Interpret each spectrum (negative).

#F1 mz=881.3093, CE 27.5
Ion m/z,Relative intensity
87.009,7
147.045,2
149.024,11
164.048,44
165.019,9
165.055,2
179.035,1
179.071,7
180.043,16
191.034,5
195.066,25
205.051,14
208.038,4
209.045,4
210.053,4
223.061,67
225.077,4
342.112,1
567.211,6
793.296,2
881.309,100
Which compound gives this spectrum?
Ion formula probably C41H53O21-.
Peak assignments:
87.009 C3H3O3-
149.024 C8H5O3-
164.048 C9H8O3-•
165.019 C8H5O4-
179.071 C10H11O3-
180.043 C9H8O4-•
191.034 C10H7O4-
195.066 C10H11O4-
205.051 C11H9O4-
209.045 C10H9O5-
223.061 C11H11O5-
225.077 C11H13O5-
881.309 C41H53O21- precursor

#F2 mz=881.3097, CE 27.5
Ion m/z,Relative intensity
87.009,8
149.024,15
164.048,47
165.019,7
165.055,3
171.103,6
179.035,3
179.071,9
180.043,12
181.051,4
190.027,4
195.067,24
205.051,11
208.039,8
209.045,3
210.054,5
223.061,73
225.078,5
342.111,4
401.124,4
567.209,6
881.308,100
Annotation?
Ion formula probably C41H53O21-.
Peak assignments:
87.009 C3H3O3-
149.024 C8H5O3-
164.048 C9H8O3-•
165.019 C8H5O4-
165.055 C9H9O3-
171.103 C9H15O3-
179.071 C10H11O3-
180.043 C9H8O4-•
181.051 C9H9O4-
195.067 C10H11O4-
205.051 C11H9O4-
208.039 C10H8O5-•
223.061 C11H11O5-
225.078 C11H13O5-
401.124 C21H21O8-
567.209 C27H35O13-
881.308 C41H53O21- precursor

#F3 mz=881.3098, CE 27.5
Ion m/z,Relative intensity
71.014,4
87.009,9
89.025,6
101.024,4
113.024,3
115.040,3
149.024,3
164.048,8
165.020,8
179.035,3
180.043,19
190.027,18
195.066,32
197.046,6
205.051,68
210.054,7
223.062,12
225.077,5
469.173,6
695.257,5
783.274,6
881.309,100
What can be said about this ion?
Fragments with one fitting formula: 101.024 C4H5O3-, 89.025 C3H5O3-, 87.009 C3H3O3-, 71.014 C3H3O2-.

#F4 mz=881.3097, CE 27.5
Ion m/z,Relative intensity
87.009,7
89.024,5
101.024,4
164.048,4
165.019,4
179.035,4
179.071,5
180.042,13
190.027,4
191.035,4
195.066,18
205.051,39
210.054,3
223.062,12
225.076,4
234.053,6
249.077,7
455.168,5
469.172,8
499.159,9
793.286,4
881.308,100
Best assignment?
Fragments with one fitting formula: 101.024 C4H5O3-, 89.024 C3H5O3-, 87.009 C3H3O3-.

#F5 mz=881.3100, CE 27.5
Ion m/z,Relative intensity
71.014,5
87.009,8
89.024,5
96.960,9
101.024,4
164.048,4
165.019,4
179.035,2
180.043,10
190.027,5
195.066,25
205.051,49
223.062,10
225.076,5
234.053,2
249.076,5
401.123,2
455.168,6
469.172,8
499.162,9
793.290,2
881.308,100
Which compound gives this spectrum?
Fragments with one fitting formula: 101.024 C4H5O3-, 89.024 C3H5O3-, 87.009 C3H3O3-, 71.014 C3H3O2-.

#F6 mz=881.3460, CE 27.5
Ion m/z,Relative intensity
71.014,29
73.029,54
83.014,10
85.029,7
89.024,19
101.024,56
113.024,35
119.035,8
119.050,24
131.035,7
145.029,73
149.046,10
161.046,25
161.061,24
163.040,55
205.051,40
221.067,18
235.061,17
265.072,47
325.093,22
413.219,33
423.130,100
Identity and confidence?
Fragments with one fitting formula: 113.024 C5H5O3-, 101.024 C4H5O3-, 89.024 C3H5O3-, 85.029 C4H5O2-, 83.014 C4H3O2-, 73.029 C3H5O2-, 71.014 C3H3O2-. Often a marker: 113.024 (hexuronic acid or hexose fragment), 89.024 (lactate); isomers are possible.

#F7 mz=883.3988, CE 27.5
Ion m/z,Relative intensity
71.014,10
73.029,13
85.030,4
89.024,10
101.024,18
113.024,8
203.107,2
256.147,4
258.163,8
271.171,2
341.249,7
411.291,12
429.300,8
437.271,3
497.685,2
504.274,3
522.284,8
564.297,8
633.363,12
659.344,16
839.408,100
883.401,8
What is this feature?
Ion C43H63O19-, likely [M-H]- of C43H64O19; structure open.
Peak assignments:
71.014 C3H3O2-
73.029 C3H5O2-
89.024 C3H5O3-
101.024 C4H5O3-
113.024 C5H5O3-
341.249 C23H33O2-
411.291 C27H39O3-
429.300 C27H41O4-
633.363 C35H53O10-
659.344 C36H51O11-
839.408 C42H63O17- (loss of CO2)
883.401 C43H63O19- precursor

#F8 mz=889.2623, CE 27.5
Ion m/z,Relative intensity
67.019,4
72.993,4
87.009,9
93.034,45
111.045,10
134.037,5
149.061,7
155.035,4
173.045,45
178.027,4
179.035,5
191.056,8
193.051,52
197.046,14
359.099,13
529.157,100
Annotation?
Fragments with one fitting formula: 111.045 C6H7O2-, 93.034 C6H5O-, 87.009 C3H3O3-. Often a marker: 93.034 (phenolate); isomers are possible.

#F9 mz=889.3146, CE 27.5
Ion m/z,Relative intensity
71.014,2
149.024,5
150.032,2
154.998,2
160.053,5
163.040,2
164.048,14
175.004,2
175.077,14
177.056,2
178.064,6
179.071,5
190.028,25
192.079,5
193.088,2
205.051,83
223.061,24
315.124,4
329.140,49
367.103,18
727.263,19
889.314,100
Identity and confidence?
Ion formula probably C43H53O20-.
Peak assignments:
149.024 C8H5O3-
164.048 C9H8O3-•
175.077 C11H11O2-
179.071 C10H11O3-
190.028 C10H6O4-•
205.051 C11H9O4-
223.061 C11H11O5-
315.124 C18H19O5-
329.140 C19H21O5-
367.103 C17H19O9-
727.263 C37H43O15-
889.314 C43H53O20- precursor

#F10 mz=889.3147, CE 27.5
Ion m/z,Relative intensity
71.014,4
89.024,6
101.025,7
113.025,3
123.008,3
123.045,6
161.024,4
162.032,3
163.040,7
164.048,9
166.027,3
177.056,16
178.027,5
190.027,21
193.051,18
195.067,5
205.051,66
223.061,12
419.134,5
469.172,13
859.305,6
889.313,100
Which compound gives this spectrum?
Ion formula probably C43H53O20-.
Peak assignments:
71.014 C3H3O2-
89.024 C3H5O3-
101.025 C4H5O3-
113.025 C5H5O3-
123.045 C7H7O2-
161.024 C9H5O3-
163.040 C9H7O3-
164.048 C9H8O3-•
177.056 C10H9O3-
190.027 C10H6O4-•
193.051 C10H9O4-
195.067 C10H11O4-
205.051 C11H9O4-
223.061 C11H11O5-
419.134 C21H23O9-
469.172 C22H29O11-
859.305 C42H51O19- (loss of CH2O)
889.313 C43H53O20- precursor

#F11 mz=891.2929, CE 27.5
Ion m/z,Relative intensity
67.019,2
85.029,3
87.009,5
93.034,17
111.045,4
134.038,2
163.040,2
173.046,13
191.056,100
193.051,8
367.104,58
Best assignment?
Fragments with one fitting formula: 93.034 C6H5O-, 87.009 C3H3O3-. Often a marker: 93.034 (phenolate); isomers are possible.

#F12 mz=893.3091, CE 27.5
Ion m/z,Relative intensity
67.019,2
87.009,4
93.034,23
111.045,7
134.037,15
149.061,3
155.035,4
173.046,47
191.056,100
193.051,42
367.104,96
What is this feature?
Fragments with one fitting formula: 111.045 C6H7O2-, 93.034 C6H5O-. Often a marker: 93.034 (phenolate); isomers are possible.

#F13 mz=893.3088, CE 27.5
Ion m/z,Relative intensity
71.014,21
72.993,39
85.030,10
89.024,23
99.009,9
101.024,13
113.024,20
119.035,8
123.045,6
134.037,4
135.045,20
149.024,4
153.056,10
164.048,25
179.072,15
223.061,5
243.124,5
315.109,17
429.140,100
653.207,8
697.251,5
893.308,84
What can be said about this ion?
Fragments with one fitting formula: 153.056 C8H9O3-, 123.045 C7H7O2-, 113.024 C5H5O3-, 101.024 C4H5O3-, 99.009 C4H3O3-, 89.024 C3H5O3-, 85.030 C4H5O2-, 72.993 C2HO3-, 71.014 C3H3O2-. Often a marker: 113.024 (hexuronic acid or hexose fragment), 89.024 (lactate); isomers are possible.

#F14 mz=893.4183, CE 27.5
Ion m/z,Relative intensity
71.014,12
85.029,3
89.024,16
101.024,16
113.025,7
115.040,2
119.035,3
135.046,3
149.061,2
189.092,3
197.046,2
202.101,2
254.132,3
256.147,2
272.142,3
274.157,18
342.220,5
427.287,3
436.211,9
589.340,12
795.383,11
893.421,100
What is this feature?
Fragments with one fitting formula: 119.035 C4H7O4-, 115.040 C5H7O3-, 113.025 C5H5O3-, 101.024 C4H5O3-, 89.024 C3H5O3-, 85.029 C4H5O2-, 71.014 C3H3O2-. Often a marker: 113.025 (hexuronic acid or hexose fragment), 89.024 (lactate); isomers are possible.

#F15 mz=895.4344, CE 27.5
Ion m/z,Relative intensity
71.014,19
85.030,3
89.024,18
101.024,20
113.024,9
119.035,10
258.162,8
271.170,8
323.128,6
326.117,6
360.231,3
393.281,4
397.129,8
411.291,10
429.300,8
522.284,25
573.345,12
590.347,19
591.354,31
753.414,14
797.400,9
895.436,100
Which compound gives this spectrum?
Ion formula probably C45H67O18-.
Peak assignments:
71.014 C3H3O2-
85.030 C4H5O2-
89.024 C3H5O3-
101.024 C4H5O3-
113.024 C5H5O3-
119.035 C4H7O4-
258.162 C17H22O2-•
271.170 C18H23O2-
323.128 C20H19O4-
326.117 C19H18O5-•
360.231 C22H32O4-•
393.281 C27H37O2-
397.129 C22H21O7-
411.291 C27H39O3-
429.300 C27H41O4-
522.284 C28H42O9-•
573.345 C33H49O8-
590.347 C33H50O9-•
591.354 C33H51O9-
797.400 C40H61O16- (loss of C5H6O2)
895.436 C45H67O18- precursor

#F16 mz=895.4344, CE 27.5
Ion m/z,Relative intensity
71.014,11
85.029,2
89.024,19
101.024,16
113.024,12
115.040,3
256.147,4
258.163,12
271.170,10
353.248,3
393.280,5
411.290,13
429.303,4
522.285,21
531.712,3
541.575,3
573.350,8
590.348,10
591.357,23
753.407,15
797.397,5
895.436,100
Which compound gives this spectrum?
Ion formula probably C45H67O18-.
Peak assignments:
71.014 C3H3O2-
85.029 C4H5O2-
89.024 C3H5O3-
101.024 C4H5O3-
113.024 C5H5O3-
115.040 C5H7O3-
256.147 C17H20O2-•
258.163 C17H22O2-•
271.170 C18H23O2-
353.248 C24H33O2-
393.280 C27H37O2-
411.290 C27H39O3-
429.303 C27H41O4-
522.285 C28H42O9-•
573.350 C26H53O13-
590.348 C33H50O9-•
753.407 C39H61O14-
797.397 C40H61O16- (loss of C5H6O2)
895.436 C45H67O18- precursor

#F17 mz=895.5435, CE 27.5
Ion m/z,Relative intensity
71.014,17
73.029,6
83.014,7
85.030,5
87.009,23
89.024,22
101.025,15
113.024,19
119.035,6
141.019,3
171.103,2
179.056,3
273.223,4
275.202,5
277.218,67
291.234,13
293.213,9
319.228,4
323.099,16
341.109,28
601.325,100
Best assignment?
Fragments with one fitting formula: 113.024 C5H5O3-, 101.025 C4H5O3-, 89.024 C3H5O3-, 87.009 C3H3O3-, 83.014 C4H3O2-, 73.029 C3H5O2-, 71.014 C3H3O2-. Often a marker: 113.024 (hexuronic acid or hexose fragment), 89.024 (lactate); isomers are possible.

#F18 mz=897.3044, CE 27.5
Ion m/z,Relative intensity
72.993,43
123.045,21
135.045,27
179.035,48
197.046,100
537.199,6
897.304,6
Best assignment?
Ion formula probably C41H53O22-.
Peak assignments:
72.993 C2HO3-
123.045 C7H7O2-
135.045 C8H7O2-
179.035 C9H7O4-
197.046 C9H9O5-
537.199 C26H33O12-
897.304 C41H53O22- precursor

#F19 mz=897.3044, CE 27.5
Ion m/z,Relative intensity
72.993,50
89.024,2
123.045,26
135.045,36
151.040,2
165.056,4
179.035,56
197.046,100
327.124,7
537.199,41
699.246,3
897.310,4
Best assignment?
Ion formula probably C41H53O22-.
Peak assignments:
72.993 C2HO3-
123.045 C7H7O2-
135.045 C8H7O2-
179.035 C9H7O4-
197.046 C9H9O5-
327.124 C19H19O5-
537.199 C26H33O12-
897.310 C41H53O22- precursor

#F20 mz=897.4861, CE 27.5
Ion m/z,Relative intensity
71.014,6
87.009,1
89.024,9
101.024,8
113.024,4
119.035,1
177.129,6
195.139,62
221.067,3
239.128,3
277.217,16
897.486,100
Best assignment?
Ion formula probably C46H73O17-.
Peak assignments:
71.014 C3H3O2-
89.024 C3H5O3-
101.024 C4H5O3-
113.024 C5H5O3-
177.129 C12H17O-
195.139 C12H19O2-
221.067 C8H13O7-
239.128 C13H19O4-
277.217 C18H29O2-
897.486 C46H73O17- precursor

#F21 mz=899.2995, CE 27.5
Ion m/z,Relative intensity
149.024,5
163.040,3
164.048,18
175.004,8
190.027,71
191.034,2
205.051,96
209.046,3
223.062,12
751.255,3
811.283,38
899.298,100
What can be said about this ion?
Ion formula probably C44H51O20-.
Peak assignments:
149.024 C8H5O3-
164.048 C9H8O3-•
190.027 C10H6O4-•
205.051 C11H9O4-
223.062 C11H11O5-
811.283 C41H47O17- (loss of C3H4O3)
899.298 C44H51O20- precursor

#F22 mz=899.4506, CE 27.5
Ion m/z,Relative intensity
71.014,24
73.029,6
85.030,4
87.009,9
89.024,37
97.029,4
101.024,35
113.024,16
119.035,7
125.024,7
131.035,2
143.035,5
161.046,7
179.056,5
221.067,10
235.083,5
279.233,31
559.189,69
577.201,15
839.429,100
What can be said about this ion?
Mass differences fit C2H4O2 to 839.429. Fragments with one fitting formula: 161.046 C6H9O5-, 143.035 C6H7O4-, 125.024 C6H5O3-, 113.024 C5H5O3-, 101.024 C4H5O3-, 89.024 C3H5O3-, 87.009 C3H3O3-, 73.029 C3H5O2-, 71.014 C3H3O2-. Often a marker: 113.024 (hexuronic acid or hexose fragment), 89.024 (lactate); isomers are possible.

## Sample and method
Study organism: Coptis chinensis
Acquired on: Q Exactive
Project: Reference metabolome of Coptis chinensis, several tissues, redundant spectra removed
